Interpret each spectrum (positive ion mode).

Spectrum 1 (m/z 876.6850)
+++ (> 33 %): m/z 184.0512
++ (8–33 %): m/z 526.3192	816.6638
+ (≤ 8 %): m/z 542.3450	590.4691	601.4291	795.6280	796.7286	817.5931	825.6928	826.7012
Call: Tentative composition C52H95NO7P+. This scan alone may not settle the call. Retention 23.7 min.

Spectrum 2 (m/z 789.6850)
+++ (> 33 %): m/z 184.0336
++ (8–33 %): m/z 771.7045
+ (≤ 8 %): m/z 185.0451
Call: Tentative composition C45H94N2O6P+. This scan alone may not settle the call. Much of the strong signal is not assigned to this ion. Retention 23.7 min.

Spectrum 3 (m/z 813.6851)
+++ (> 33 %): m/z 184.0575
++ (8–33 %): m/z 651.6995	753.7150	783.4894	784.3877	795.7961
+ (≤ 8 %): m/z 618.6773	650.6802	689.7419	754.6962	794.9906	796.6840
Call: Tentative composition C47H94N2O6P+. This scan alone may not settle the call. Much of the strong signal is not assigned to this ion. Retention 23.8 min.

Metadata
Mass spectrometer: LTQ Velos ETD
Run type: pooled QC
Method: LC-MS/MS lipidomics positive mode
Study: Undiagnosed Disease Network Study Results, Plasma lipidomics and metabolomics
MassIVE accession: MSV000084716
